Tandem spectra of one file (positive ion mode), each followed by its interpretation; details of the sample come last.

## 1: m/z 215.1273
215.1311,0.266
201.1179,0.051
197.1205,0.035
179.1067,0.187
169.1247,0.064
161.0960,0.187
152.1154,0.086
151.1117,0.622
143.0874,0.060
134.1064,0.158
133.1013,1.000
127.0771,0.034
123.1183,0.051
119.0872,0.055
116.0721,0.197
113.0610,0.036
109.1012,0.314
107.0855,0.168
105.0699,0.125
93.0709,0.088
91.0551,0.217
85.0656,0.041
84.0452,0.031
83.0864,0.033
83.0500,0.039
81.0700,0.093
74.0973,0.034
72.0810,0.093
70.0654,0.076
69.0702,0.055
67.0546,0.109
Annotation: Tentatively the lipid FA 11:2;O2 (C11H18O4, [M+H]+). Observed at 2.7 min.
Peak formulas, by exact mass: 67.0546 C5H7+; 69.0702 C5H9+; 81.0700 C6H9+; 85.0656 C5H9O+; 91.0551 C7H7+; 93.0709 C7H9+; 105.0699 C8H9+; 107.0855 C8H11+; 109.1012 C8H13+; 133.1013 C10H13+; 151.1117 C10H15O+; 161.0960 C11H13O+; 179.1067 C11H15O2+

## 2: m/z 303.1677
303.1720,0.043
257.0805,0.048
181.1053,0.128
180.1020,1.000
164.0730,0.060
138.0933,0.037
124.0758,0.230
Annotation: Ion formula probably C17H23N2O3+. Observed at 2.7 min.
Peak formulas, by exact mass: 124.0758 C7H10NO+; 180.1020 C10H14NO2+; 303.1720 C17H23N2O3+ precursor

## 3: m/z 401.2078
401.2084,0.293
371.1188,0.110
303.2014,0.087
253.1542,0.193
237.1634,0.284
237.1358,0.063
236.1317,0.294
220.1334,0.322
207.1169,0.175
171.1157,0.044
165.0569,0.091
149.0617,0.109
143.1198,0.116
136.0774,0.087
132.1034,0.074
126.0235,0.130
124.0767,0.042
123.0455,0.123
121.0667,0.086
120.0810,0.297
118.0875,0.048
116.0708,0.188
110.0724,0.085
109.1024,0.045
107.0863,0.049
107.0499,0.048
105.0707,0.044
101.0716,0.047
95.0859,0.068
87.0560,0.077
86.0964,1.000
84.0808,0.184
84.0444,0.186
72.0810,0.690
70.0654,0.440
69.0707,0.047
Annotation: Ion C22H29N2O5+, likely [M+H]+ of C22H28N2O5; structure open. Observed at 2.7 min.
Structure candidates for C22H28N2O5 [M+H]+, most likely first: O=C(CCc1ccc(O)cc1)NCCCCNC(=O)CCc1ccc(O)c(O)c1 (in silico) 0.22; none of these 0.78
Peak formulas, by exact mass: 69.0707 C5H9+; 70.0654 C4H8N+; 72.0810 C4H10N+; 84.0444 C4H6NO+; 84.0808 C5H10N+; 86.0964 C5H12N+; 87.0560 C3H7N2O+; 95.0859 C7H11+; 101.0716 C4H9N2O+; 105.0707 C8H9+; 107.0499 C7H7O+; 107.0863 C8H11+; 109.1024 C8H13+; 116.0708 C5H10NO2+; 118.0875 C5H12NO2+; 120.0810 C8H10N+; 124.0767 C7H10NO+; 171.1157 C13H15+; 207.1169 C16H15+; 220.1334 C13H18NO2+; 236.1317 C16H16N2+•; 237.1634 C18H21+; 253.1542 C13H21N2O3+; 401.2084 C22H29N2O5+ precursor

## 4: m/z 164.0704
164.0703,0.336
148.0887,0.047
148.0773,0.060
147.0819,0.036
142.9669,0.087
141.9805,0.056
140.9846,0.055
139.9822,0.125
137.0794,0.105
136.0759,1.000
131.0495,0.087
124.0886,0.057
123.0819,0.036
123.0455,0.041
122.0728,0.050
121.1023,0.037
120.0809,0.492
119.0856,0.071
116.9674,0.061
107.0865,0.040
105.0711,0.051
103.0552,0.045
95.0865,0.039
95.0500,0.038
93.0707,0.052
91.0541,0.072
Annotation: [M+H-H2O]+ of C9H11NO3; a weak lead is Tyrosine, NC(Cc1ccc(O)cc1)C(=O)O or something close to it. Observed at 2.7 min.
Structure candidates for C9H11NO3 [M+H-H2O]+, most likely first: Tyrosine, NC(Cc1ccc(O)cc1)C(=O)O 0.07; 3-Hydroxyphenylalanine, NC(Cc1cccc(O)c1)C(=O)O 0.03; none of these 0.90
Peak formulas, by exact mass: 91.0541 C7H7+; 93.0707 C7H9+; 103.0552 C8H7+; 105.0711 C8H9+; 120.0809 C8H10N+; 136.0759 C8H10NO+; 164.0703 C9H10NO2+ precursor

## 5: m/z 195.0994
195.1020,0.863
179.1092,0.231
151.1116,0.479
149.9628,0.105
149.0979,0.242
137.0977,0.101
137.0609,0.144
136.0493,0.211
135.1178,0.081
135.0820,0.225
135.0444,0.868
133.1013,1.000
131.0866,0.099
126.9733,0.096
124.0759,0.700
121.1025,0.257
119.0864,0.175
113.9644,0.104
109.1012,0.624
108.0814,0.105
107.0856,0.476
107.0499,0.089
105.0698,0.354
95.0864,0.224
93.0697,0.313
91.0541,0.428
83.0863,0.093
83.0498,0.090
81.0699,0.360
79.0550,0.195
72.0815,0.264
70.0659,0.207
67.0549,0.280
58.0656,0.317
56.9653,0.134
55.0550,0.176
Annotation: By mass alone: 109.1012 C8H13+, 95.0864 C7H11+, 83.0863 C6H11+, 83.0498 C5H7O+, 81.0699 C6H9+, 72.0815 C4H10N+, 70.0659 C4H8N+, 67.0549 C5H7+, 58.0656 C3H8N+, 55.0550 C4H7+. Commonly read as 70.0659 (proline immonium), though other structures fit. No confident formula. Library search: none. Observed at 2.8 min.

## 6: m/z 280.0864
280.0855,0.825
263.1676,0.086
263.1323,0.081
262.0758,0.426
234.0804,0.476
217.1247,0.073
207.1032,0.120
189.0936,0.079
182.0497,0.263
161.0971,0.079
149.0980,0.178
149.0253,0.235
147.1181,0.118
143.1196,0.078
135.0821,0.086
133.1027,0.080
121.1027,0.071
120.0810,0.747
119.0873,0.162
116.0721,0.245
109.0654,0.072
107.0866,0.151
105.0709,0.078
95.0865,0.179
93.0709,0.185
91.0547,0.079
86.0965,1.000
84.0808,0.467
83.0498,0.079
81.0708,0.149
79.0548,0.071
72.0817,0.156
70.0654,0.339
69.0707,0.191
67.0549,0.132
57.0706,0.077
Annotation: Neutral losses: H2O to 262.0758, CH2O2 to 234.0804. By mass alone: 147.1181 C11H15+, 120.0810 C8H10N+, 107.0866 C8H11+, 105.0709 C8H9+, 95.0865 C7H11+, 93.0709 C7H9+, 91.0547 C7H7+, 86.0965 C5H12N+, 84.0808 C5H10N+, 83.0498 C5H7O+, 81.0708 C6H9+, 79.0548 C6H7+, 72.0817 C4H10N+, 70.0654 C4H8N+, 69.0707 C5H9+, 67.0549 C5H7+, 57.0706 C4H9+. Commonly read as 120.0810 (phenylalanine immonium), 86.0965 (leucine or isoleucine immonium), 84.0808 (lysine or pipecolate immonium), though other structures fit. No confident formula. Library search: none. Observed at 2.7 min.

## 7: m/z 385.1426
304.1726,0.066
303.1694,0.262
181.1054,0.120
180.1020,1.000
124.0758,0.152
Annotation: Candidate ion formulas, none certain: C17H25N2O6S+, score 0.23. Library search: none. Observed at 2.7 min.

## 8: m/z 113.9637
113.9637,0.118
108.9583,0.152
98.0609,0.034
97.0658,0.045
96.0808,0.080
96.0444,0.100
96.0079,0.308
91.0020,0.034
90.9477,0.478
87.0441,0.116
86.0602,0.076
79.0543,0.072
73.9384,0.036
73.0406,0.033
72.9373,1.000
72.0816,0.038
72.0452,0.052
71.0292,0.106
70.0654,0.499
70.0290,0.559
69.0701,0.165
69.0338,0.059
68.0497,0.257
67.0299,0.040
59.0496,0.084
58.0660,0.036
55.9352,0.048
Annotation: Probably not a sample metabolite as such: iron adduct ion, FeC2H4NO+. Observed at 2.7 min.

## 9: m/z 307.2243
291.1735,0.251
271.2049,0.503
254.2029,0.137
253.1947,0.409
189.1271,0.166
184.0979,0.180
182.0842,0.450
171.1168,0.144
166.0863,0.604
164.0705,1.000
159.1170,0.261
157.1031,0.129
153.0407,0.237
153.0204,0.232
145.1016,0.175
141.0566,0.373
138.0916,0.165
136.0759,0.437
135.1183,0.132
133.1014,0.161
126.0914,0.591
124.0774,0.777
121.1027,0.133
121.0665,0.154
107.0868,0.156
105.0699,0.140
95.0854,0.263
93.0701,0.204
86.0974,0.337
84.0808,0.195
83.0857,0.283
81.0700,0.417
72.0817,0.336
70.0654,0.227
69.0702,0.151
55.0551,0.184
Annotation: Neutral losses: 2 H2O to 271.2049. By mass alone: 107.0868 C8H11+, 105.0699 C8H9+, 95.0854 C7H11+, 93.0701 C7H9+, 86.0974 C5H12N+, 84.0808 C5H10N+, 83.0857 C6H11+, 81.0700 C6H9+, 72.0817 C4H10N+, 70.0654 C4H8N+, 69.0702 C5H9+, 55.0551 C4H7+. Commonly read as 86.0974 (leucine or isoleucine immonium), 84.0808 (lysine or pipecolate immonium), 70.0654 (proline immonium), though other structures fit. No confident formula. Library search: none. Observed at 2.8 min.

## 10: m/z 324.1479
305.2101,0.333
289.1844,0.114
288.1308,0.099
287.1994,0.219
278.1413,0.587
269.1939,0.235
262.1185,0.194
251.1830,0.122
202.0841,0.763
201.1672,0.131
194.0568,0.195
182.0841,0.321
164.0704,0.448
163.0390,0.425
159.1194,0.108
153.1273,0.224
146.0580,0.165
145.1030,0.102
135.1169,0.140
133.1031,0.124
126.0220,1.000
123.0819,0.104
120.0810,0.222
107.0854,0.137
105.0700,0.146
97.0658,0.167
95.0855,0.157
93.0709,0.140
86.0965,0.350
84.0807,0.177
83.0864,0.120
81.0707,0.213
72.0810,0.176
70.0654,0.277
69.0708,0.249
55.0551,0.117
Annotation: Ion C13H26NO6S+, likely [M+H]+ of C13H25NO6S; structure open. Observed at 2.7 min.
Structure candidates for C13H25NO6S [M+H]+, most likely first: O=C(O)CCCCCCCCCC(=O)NCCS(=O)(=O)O (in silico) 0.14; none of these 0.86
Peak formulas, by exact mass: 55.0551 C4H7+; 69.0708 C5H9+; 70.0654 C4H8N+; 72.0810 C4H10N+; 81.0707 C6H9+; 83.0864 C6H11+; 84.0807 C5H10N+; 86.0965 C5H12N+; 93.0709 C7H9+; 95.0855 C7H11+; 97.0658 C6H9O+; 105.0700 C8H9+; 107.0854 C8H11+; 120.0810 C8H10N+; 126.0220 C2H8NO3S+; 135.1169 C10H15+; 153.1273 C10H17O+; 159.1194 C9H19S+; 163.0390 C9H7O3+; 164.0704 C9H10NO2+; 182.0841 C6H16NO3S+; 278.1413 C12H24NO4S+

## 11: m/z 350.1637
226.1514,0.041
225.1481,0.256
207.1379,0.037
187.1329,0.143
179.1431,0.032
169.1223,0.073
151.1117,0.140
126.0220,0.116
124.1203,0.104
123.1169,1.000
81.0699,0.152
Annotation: By mass alone: 123.1169 C9H15+, 81.0699 C6H9+. Candidate ion formulas, none certain: C15H28NO6S+, score 0.22. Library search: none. Observed at 2.7 min.

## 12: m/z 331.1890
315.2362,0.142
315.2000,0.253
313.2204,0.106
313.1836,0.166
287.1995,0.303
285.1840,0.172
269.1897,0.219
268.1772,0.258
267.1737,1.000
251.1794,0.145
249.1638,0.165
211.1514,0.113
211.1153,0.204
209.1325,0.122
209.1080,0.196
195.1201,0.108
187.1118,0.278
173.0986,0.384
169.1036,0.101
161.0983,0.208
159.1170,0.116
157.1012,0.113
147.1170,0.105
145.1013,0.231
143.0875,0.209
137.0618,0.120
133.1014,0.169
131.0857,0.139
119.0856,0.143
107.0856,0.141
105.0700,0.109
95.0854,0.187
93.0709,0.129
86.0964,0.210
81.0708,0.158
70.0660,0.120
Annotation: Neutral losses: CO2 to 287.1995, CH2O2 to 285.1840, CH2O2 + H2O to 267.1737. By mass alone: 159.1170 C12H15+, 157.1012 C12H13+, 147.1170 C11H15+, 145.1013 C11H13+, 133.1014 C10H13+, 131.0857 C10H11+, 119.0856 C9H11+, 107.0856 C8H11+, 105.0700 C8H9+, 95.0854 C7H11+, 93.0709 C7H9+, 86.0964 C5H12N+, 81.0708 C6H9+, 70.0660 C4H8N+. Commonly read as 86.0964 (leucine or isoleucine immonium), though other structures fit. No confident formula. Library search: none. Observed at 2.8 min.

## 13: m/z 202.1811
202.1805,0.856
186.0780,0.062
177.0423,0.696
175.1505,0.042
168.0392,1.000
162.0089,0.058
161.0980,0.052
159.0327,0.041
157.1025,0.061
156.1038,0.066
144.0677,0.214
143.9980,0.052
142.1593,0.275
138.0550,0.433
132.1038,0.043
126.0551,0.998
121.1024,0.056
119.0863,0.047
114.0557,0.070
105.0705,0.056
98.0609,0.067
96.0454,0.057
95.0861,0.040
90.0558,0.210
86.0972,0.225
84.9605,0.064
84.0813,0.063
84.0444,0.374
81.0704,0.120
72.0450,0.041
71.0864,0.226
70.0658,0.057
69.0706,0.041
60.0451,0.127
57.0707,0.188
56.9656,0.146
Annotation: Ion C11H24NO2+, likely [M+H]+ of C11H23NO2; structure open. Some main peaks are unassigned, so the spectrum may be mixed. Observed at 2.8 min.

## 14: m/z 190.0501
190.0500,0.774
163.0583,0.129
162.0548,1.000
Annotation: Likely Kynurenic acid, O=C(O)c1cc(=O)c2ccccc2[nH]1 (C10H7NO3, [M+H]+). Likely class: Quinolines and derivatives. Observed at 2.7 min.
Structure candidates for C10H7NO3 [M+H]+, most likely first: Kynurenic acid, O=C(O)c1cc(=O)c2ccccc2[nH]1 0.79; 8-hydroxy-2-quinolinecarboxylic acid, O=C(O)c1ccc2cccc(O)c2n1 0.05; none of these 0.16
Peak formulas, by exact mass: 162.0548 C9H8NO2+; 190.0500 C10H8NO3+ precursor

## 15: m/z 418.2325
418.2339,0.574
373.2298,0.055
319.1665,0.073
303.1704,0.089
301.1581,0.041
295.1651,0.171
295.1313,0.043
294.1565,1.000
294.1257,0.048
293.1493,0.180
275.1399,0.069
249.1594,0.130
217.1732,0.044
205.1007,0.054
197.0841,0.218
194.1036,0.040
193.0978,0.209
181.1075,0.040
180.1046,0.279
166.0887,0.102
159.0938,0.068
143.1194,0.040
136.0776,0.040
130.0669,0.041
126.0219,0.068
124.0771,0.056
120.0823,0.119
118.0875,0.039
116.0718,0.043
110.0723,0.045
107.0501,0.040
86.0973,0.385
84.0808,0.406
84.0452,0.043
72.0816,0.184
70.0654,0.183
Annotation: Ion formula probably C22H32N3O5+. This ion alone may not settle the call. Observed at 2.8 min.
Peak formulas, by exact mass: 70.0654 C4H8N+; 72.0816 C4H10N+; 84.0452 C4H6NO+; 84.0808 C5H10N+; 86.0973 C5H12N+; 107.0501 C7H7O+; 116.0718 C5H10NO2+; 193.0978 C10H13N2O2+; 197.0841 C13H11NO+•; 205.1007 C16H13+; 249.1594 C14H21N2O2+; 275.1399 C15H19N2O3+; 293.1493 C15H21N2O4+; 294.1565 C15H22N2O4+•; 295.1313 C19H19O3+; 295.1651 C15H23N2O4+; 303.1704 C17H23N2O3+; 319.1665 C17H23N2O4+; 418.2339 C22H32N3O5+ precursor

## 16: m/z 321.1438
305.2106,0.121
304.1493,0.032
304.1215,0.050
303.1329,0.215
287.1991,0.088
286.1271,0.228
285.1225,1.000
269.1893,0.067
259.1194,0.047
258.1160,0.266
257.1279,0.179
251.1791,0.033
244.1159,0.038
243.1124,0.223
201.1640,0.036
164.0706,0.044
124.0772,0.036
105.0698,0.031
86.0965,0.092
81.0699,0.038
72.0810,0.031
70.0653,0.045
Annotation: Ion C16H21N2O5+, likely [M+H]+ of C16H20N2O5; structure open. Observed at 2.7 min.
Peak formulas, by exact mass: 70.0653 C4H8N+; 86.0965 C5H12N+; 164.0706 C9H10NO2+; 243.1124 C14H15N2O2+; 257.1279 C15H17N2O2+; 285.1225 C16H17N2O3+; 303.1329 C16H19N2O4+

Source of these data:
Organism: Mus musculus
Mass spectrometer: Q-Exactive
Preparation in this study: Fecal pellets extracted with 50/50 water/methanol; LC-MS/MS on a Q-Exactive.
Sample: extract: 50/50 water/methanol; cage: 4; dose: 8 weeks; treatment: room air control; genotype: LDLR knockout; medium: high-fat diet; material: feces; latitude and longitude as deposited: 32.84 N, 117.26 W; time: collection 15; setting: On counter
Dataset: Mouse Fecal Metabolites
